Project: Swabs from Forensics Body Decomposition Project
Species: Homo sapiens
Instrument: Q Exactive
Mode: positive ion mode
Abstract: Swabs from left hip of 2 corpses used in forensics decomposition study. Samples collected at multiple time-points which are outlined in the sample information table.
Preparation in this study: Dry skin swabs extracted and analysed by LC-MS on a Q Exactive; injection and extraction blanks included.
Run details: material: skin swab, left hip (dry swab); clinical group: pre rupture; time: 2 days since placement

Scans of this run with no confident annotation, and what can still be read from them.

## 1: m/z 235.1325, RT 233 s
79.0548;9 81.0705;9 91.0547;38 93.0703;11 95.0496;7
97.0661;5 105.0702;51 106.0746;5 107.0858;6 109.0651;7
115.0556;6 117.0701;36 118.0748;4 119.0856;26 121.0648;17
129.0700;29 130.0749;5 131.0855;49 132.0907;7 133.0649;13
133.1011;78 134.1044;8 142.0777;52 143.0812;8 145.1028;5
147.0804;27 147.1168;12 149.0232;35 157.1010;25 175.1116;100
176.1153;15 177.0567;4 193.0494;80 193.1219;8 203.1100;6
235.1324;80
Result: Likely formula C14H18O3 ([M+H]+, ion C14H19O3+). (p = 0.83).
Peak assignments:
235.1324 = C14H19O3+ (precursor)
193.1219 = C12H17O2+ (loss of C2H2O)
175.1116 = C12H15O+ (loss of C2H4O2)
157.1010 = C12H13+ (loss of C2H6O3)
149.0232 = C8H5O3+ (loss of C6H14)
147.1168 = C11H15+ (loss of C3H4O3)
147.0804 = C10H11O+ (loss of C4H8O2)
142.0777 = C11H10+•
133.0649 = C9H9O+
131.0855 = C10H11+
129.0700 = C10H9+
121.0648 = C8H9O+
119.0856 = C9H11+
117.0701 = C9H9+
109.0651 = C7H9O+
107.0858 = C8H11+
105.0702 = C8H9+
97.0661 = C6H9O+
95.0496 = C6H7O+
93.0703 = C7H9+
91.0547 = C7H7+
81.0705 = C6H9+
79.0548 = C6H7+

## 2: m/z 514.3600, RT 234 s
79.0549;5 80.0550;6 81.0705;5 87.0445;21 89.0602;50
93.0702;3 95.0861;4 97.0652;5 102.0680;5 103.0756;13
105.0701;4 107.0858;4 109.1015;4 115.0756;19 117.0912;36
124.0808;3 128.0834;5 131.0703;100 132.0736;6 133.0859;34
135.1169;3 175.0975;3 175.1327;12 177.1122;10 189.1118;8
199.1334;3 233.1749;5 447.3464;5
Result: Best ion formula, uncertain: C24H52NO10+. This ion alone may not settle the call. (p = 0.61).
Peak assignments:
233.1749 = C12H25O4+
189.1118 = C9H17O4+
175.1327 = C9H19O3+
131.0703 = C6H11O3+
117.0912 = C6H13O2+
115.0756 = C6H11O2+
107.0858 = C8H11+
105.0701 = C8H9+
103.0756 = C5H11O2+
97.0652 = C6H9O+
89.0602 = C4H9O2+
87.0445 = C4H7O2+
81.0705 = C6H9+
79.0549 = C6H7+

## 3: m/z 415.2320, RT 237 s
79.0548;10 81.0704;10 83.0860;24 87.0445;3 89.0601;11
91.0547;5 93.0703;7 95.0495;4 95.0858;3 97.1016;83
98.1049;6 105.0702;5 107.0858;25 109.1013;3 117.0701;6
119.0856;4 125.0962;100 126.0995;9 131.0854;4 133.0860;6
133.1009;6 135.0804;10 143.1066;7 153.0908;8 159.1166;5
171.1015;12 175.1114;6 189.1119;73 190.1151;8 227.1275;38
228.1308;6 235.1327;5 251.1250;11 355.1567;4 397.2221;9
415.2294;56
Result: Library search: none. Formula candidates: C21H35O8+, score 0.82; C19H36NaO8+, score 0.09. If C21H35O8+: fragments: 397.2221 C21H33O7+, 235.1327 C14H19O3+, 227.1275 C12H19O4+, 189.1119 C9H17O4+, 175.1114 C12H15O+, 171.1015 C9H15O3+, 159.1166 C12H15+, 153.0908 C9H13O2+, 143.1066 C8H15O2+, 135.0804 C9H11O+, 125.0962 C8H13O+, 119.0856 C9H11+, 117.0701 C9H9+, 107.0858 C8H11+, 105.0702 C8H9+, 97.1016 C7H13+, 93.0703 C7H9+, 91.0547 C7H7+, 89.0601 C4H9O2+, 83.0860 C6H11+, 81.0704 C6H9+, 79.0548 C6H7+.

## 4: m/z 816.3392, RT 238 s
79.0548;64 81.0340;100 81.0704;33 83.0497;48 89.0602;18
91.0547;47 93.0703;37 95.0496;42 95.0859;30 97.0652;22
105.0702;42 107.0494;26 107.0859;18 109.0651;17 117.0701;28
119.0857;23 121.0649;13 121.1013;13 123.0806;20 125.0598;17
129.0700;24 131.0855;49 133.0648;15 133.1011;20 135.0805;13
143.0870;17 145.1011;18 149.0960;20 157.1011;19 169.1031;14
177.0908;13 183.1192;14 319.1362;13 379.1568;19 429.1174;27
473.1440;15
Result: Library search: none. No formula scored well. Fragments with one fitting formula: 157.1011 C12H13+, 145.1011 C11H13+, 131.0855 C10H11+, 129.0700 C10H9+, 121.1013 C9H13+, 119.0857 C9H11+, 117.0701 C9H9+, 107.0859 C8H11+, 105.0702 C8H9+, 95.0859 C7H11+, 93.0703 C7H9+, 91.0547 C7H7+, 89.0602 C4H9O2+, 81.0704 C6H9+, 81.0340 C5H5O+, 79.0548 C6H7+. Commonly read as 91.0547 (benzyl or tropylium), 89.0602 (polyethylene glycol unit), though other structures fit.

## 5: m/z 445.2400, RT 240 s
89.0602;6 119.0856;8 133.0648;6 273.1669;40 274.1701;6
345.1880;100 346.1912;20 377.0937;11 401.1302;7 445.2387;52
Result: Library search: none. Formula candidates: C26H37O4S+, score 0.30. Fragments with one fitting formula: 119.0856 C9H11+, 89.0602 C4H9O2+.

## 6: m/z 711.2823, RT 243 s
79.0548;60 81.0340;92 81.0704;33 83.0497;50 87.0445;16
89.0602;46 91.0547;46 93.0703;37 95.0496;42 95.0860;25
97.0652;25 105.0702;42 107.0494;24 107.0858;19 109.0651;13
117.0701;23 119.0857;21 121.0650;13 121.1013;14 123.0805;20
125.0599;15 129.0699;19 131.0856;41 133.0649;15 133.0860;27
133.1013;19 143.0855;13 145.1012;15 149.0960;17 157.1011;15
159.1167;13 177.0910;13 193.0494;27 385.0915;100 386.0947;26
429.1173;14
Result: Best ion formula, uncertain: C34H47O16+. This ion alone may not settle the call. (p = 0.62).
Peak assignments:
429.1173 = C22H21O9+
385.0915 = C20H17O8+
193.0494 = C10H9O4+
177.0910 = C11H13O2+
159.1167 = C12H15+
157.1011 = C12H13+
149.0960 = C10H13O+
145.1012 = C11H13+
143.0855 = C11H11+
133.0649 = C9H9O+
131.0856 = C10H11+
129.0699 = C10H9+
125.0599 = C7H9O2+
123.0805 = C8H11O+
121.1013 = C9H13+
121.0650 = C8H9O+
119.0857 = C9H11+
117.0701 = C9H9+
109.0651 = C7H9O+
107.0858 = C8H11+
107.0494 = C7H7O+
105.0702 = C8H9+
97.0652 = C6H9O+
95.0860 = C7H11+
95.0496 = C6H7O+
93.0703 = C7H9+
91.0547 = C7H7+
89.0602 = C4H9O2+
87.0445 = C4H7O2+
83.0497 = C5H7O+
81.0704 = C6H9+
81.0340 = C5H5O+
79.0548 = C6H7+

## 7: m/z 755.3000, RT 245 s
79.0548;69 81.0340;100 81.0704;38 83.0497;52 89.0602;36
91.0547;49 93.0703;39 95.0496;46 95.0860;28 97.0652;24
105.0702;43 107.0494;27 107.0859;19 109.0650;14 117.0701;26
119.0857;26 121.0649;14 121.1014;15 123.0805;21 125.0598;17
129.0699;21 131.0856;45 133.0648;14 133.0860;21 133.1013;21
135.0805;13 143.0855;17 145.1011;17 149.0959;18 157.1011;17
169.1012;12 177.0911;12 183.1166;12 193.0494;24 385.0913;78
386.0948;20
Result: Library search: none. Formula candidates: C32H51O20+, score 0.35. Fragments with one fitting formula: 169.1012 C13H13+, 157.1011 C12H13+, 145.1011 C11H13+, 143.0855 C11H11+, 131.0856 C10H11+, 129.0699 C10H9+, 121.1014 C9H13+, 119.0857 C9H11+, 117.0701 C9H9+, 107.0859 C8H11+, 105.0702 C8H9+, 95.0860 C7H11+, 93.0703 C7H9+, 91.0547 C7H7+, 89.0602 C4H9O2+, 81.0704 C6H9+, 81.0340 C5H5O+, 79.0548 C6H7+. Commonly read as 91.0547 (benzyl or tropylium), 89.0602 (polyethylene glycol unit), though other structures fit.

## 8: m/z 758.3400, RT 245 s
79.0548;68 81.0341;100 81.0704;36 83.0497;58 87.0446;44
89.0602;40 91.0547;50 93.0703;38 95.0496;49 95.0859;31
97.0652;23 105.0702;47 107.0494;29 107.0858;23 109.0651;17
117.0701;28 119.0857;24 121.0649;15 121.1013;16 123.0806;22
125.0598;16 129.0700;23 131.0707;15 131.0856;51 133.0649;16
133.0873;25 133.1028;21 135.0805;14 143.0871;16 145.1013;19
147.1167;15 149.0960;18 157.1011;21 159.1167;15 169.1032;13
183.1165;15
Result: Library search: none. Formula candidates: C39H52NO14+, score 0.14; C32H56NO19+, score 0.11. Fragments with one fitting formula: 159.1167 C12H15+, 157.1011 C12H13+, 147.1167 C11H15+, 145.1013 C11H13+, 131.0856 C10H11+, 129.0700 C10H9+, 121.1013 C9H13+, 119.0857 C9H11+, 117.0701 C9H9+, 107.0858 C8H11+, 105.0702 C8H9+, 95.0859 C7H11+, 93.0703 C7H9+, 91.0547 C7H7+, 89.0602 C4H9O2+, 87.0446 C4H7O2+, 83.0497 C5H7O+, 81.0704 C6H9+, 81.0341 C5H5O+, 79.0548 C6H7+. Commonly read as 91.0547 (benzyl or tropylium), 89.0602 (polyethylene glycol unit), though other structures fit.

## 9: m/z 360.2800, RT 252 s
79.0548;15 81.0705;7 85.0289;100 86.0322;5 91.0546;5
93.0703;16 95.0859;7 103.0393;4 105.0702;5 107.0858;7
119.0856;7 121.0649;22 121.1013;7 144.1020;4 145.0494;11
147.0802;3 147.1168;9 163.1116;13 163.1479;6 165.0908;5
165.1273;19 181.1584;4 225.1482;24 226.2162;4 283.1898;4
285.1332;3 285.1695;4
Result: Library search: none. No formula scored well. Fragments with one fitting formula: 147.1168 C11H15+, 121.1013 C9H13+, 119.0856 C9H11+, 107.0858 C8H11+, 105.0702 C8H9+, 95.0859 C7H11+, 93.0703 C7H9+, 85.0289 C4H5O2+, 81.0705 C6H9+, 79.0548 C6H7+.

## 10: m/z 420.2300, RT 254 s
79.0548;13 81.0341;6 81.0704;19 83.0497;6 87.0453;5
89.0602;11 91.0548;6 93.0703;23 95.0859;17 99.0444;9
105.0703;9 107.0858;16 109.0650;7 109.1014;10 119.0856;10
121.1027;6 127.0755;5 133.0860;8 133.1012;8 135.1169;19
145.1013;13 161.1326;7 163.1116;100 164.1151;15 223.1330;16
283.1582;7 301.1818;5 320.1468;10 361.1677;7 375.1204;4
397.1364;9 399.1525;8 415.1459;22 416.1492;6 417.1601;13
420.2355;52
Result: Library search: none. No formula scored well. Fragments with one fitting formula: 161.1326 C12H17+, 145.1013 C11H13+, 135.1169 C10H15+, 119.0856 C9H11+, 109.1014 C8H13+, 107.0858 C8H11+, 105.0703 C8H9+, 95.0859 C7H11+, 93.0703 C7H9+, 91.0548 C7H7+, 89.0602 C4H9O2+, 87.0453 C4H7O2+, 81.0704 C6H9+, 81.0341 C5H5O+, 79.0548 C6H7+.

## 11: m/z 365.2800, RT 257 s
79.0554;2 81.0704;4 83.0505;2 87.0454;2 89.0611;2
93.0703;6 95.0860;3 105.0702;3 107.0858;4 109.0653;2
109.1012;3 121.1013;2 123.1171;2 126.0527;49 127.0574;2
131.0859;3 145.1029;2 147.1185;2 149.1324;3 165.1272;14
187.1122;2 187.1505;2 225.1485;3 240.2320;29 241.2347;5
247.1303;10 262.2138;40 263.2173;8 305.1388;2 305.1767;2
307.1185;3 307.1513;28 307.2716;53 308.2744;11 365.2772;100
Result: Likely Lauramidopropyl betaine, CCCCCCCCCCCC(=O)NCCC[N+](C)(C)CC(=O)[O-] or a close isomer (C19H38N2O3, [M+Na]+). Likely class: Carboxylic acids and derivatives. (p = 0.87).
Candidates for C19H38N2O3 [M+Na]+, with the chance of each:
Lauramidopropyl betaine, CCCCCCCCCCCC(=O)NCCC[N+](C)(C)CC(=O)[O-] 0.87
not listed 0.13
Peak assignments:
365.2772 = C19H38N2NaO3+ (precursor)
307.2716 = C17H36N2NaO+ (loss of C2H2O2)
262.2138 = C15H29NNaO+
240.2320 = C15H30NO+
225.1485 = C13H21O3+
187.1122 = C13H15O+
165.1272 = C11H17O+
149.1324 = C11H17+
131.0859 = C10H11+
126.0527 = C4H9NNaO2+
123.1171 = C9H15+
121.1013 = C9H13+
109.1012 = C8H13+
109.0653 = C7H9O+
107.0858 = C8H11+
105.0702 = C8H9+
95.0860 = C7H11+
93.0703 = C7H9+
81.0704 = C6H9+

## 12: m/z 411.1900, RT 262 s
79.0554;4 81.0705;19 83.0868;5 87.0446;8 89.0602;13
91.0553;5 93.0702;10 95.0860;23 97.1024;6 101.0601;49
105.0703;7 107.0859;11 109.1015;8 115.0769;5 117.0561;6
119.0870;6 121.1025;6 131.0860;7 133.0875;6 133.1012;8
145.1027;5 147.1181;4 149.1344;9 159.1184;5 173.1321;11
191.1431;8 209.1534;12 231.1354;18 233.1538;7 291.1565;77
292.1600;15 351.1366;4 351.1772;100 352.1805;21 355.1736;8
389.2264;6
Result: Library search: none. No formula scored well. Fragments with one fitting formula: 131.0860 C10H11+, 121.1025 C9H13+, 109.1015 C8H13+, 107.0859 C8H11+, 105.0703 C8H9+, 97.1024 C7H13+, 95.0860 C7H11+, 93.0702 C7H9+, 89.0602 C4H9O2+, 87.0446 C4H7O2+, 81.0705 C6H9+.

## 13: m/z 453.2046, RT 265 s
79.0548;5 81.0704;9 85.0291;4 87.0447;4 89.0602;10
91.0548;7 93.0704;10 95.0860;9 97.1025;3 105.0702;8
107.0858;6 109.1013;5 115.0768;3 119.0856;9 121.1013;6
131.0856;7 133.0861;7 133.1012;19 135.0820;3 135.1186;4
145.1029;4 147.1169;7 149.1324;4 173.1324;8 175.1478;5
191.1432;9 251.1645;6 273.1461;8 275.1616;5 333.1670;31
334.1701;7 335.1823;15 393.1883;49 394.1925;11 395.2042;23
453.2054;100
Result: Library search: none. No formula scored well. Fragments with one fitting formula: 173.1324 C13H17+, 149.1324 C11H17+, 147.1169 C11H15+, 131.0856 C10H11+, 121.1013 C9H13+, 119.0856 C9H11+, 109.1013 C8H13+, 107.0858 C8H11+, 105.0702 C8H9+, 97.1025 C7H13+, 95.0860 C7H11+, 93.0704 C7H9+, 91.0548 C7H7+, 89.0602 C4H9O2+, 87.0447 C4H7O2+, 85.0291 C4H5O2+, 81.0704 C6H9+, 79.0548 C6H7+. Commonly read as 89.0602 (polyethylene glycol unit), though other structures fit.

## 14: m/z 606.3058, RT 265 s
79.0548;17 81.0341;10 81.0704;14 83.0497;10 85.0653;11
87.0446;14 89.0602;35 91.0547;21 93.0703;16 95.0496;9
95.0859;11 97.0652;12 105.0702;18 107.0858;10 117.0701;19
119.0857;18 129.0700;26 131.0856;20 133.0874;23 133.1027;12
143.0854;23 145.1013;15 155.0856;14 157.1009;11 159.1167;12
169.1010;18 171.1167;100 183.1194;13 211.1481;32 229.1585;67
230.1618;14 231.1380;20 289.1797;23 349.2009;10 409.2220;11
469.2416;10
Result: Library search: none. Formula candidates: C35H44NO8+, score 0.16. Fragments with one fitting formula: 171.1167 C13H15+, 169.1010 C13H13+, 159.1167 C12H15+, 157.1009 C12H13+, 155.0856 C12H11+, 145.1013 C11H13+, 143.0854 C11H11+, 131.0856 C10H11+, 129.0700 C10H9+, 119.0857 C9H11+, 117.0701 C9H9+, 107.0858 C8H11+, 105.0702 C8H9+, 95.0859 C7H11+, 93.0703 C7H9+, 91.0547 C7H7+, 89.0602 C4H9O2+, 87.0446 C4H7O2+, 83.0497 C5H7O+, 81.0704 C6H9+, 81.0341 C5H5O+, 79.0548 C6H7+. Commonly read as 91.0547 (benzyl or tropylium), 89.0602 (polyethylene glycol unit), though other structures fit.

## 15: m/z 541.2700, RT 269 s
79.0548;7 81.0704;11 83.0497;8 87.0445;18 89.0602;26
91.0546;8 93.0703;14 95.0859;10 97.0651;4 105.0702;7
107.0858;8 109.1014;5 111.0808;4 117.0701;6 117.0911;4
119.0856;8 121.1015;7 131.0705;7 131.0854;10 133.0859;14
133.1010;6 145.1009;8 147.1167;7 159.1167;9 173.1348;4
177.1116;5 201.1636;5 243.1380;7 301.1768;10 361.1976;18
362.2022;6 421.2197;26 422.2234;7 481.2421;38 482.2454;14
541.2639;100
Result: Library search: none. No formula scored well. Fragments with one fitting formula: 159.1167 C12H15+, 147.1167 C11H15+, 145.1009 C11H13+, 131.0854 C10H11+, 121.1015 C9H13+, 119.0856 C9H11+, 117.0701 C9H9+, 109.1014 C8H13+, 107.0858 C8H11+, 105.0702 C8H9+, 95.0859 C7H11+, 93.0703 C7H9+, 91.0546 C7H7+, 89.0602 C4H9O2+, 87.0445 C4H7O2+, 81.0704 C6H9+, 79.0548 C6H7+. Commonly read as 91.0546 (benzyl or tropylium), 89.0602 (polyethylene glycol unit), though other structures fit.

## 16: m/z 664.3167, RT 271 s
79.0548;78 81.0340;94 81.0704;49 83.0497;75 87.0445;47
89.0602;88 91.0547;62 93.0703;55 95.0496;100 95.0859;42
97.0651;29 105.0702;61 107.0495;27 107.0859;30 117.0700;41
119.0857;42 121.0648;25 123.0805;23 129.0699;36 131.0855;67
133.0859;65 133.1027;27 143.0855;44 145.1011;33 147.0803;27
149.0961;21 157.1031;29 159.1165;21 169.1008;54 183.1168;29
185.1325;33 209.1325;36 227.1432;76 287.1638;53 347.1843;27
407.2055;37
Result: Likely formula C30H46O15 ([M+NH4]+, ion C30H50NO15+). A better scan would help confirm this. (p = 0.82).
Peak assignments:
407.2055 = C22H31O7+
347.1843 = C20H27O5+
287.1638 = C18H23O3+
227.1432 = C16H19O+
209.1325 = C16H17+
185.1325 = C14H17+
183.1168 = C14H15+
169.1008 = C13H13+
159.1165 = C12H15+
149.0961 = C10H13O+
147.0803 = C10H11O+
145.1011 = C11H13+
143.0855 = C11H11+
131.0855 = C10H11+
129.0699 = C10H9+
123.0805 = C8H11O+
121.0648 = C8H9O+
119.0857 = C9H11+
117.0700 = C9H9+
107.0859 = C8H11+
107.0495 = C7H7O+
105.0702 = C8H9+
97.0651 = C6H9O+
95.0859 = C7H11+
95.0496 = C6H7O+
93.0703 = C7H9+
91.0547 = C7H7+
89.0602 = C4H9O2+
87.0445 = C4H7O2+
83.0497 = C5H7O+
81.0704 = C6H9+
81.0340 = C5H5O+
79.0548 = C6H7+
